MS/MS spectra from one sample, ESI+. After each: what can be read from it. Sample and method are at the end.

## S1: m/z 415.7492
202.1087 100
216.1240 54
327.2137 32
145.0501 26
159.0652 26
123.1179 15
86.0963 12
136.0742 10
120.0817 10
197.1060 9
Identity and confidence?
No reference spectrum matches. No formula scored well. Low-mass fragments fit 123.1179 C9H15+, 120.0817 C8H10N+, 86.0963 C5H12N+. Elutes at 187 s.

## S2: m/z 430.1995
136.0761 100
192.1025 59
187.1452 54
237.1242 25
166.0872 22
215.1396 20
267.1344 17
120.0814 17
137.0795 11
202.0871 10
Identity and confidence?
Likely Tyr-Thr-Phe, CC(O)C(NC(=O)C(N)Cc1ccc(O)cc1)C(=O)NC(Cc1ccccc1)C(=O)O or a close isomer (C22H27N3O6, [M+H]+). Likely class: Carboxylic acids and derivatives. Elutes at 190 s.
Structure candidates for C22H27N3O6 [M+H]+, most likely first: 0.73 Tyr-Thr-Phe, CC(O)C(NC(=O)C(N)Cc1ccc(O)cc1)C(=O)NC(Cc1ccccc1)C(=O)O; 0.27 something else
Assigned peaks: 120.0814: C8H10N+; 136.0761: C8H10NO+; 166.0872: C9H12NO2+; 187.1452: C9H19N2O2+; 192.1025: C11H14NO2+; 202.0871: C12H12NO2+; 215.1396: C10H19N2O3+; 237.1242: C12H17N2O3+; 267.1344: C13H19N2O4+

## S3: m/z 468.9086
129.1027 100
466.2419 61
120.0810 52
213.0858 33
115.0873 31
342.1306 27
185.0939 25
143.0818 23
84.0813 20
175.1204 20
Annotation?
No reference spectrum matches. No formula scored well. Low-mass fragments fit 129.1027 C6H13N2O+, 120.0810 C8H10N+, 115.0873 C5H11N2O+, 84.0813 C5H10N+. Elutes at 191 s.

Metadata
Organism or sample type: Homo sapiens
Acquired on: maXis
Preparation in this study: Saliva extracted with standard methanol extraction; C18 reversed-phase UHPLC, Bruker maXis Impact, positive mode LC-MS/MS, 12 min gradient.
Extract: methanol
Time: time point 2
Material: saliva
Treatment: after tooth brushing
Data set: SEED - Saliva Metabolomics
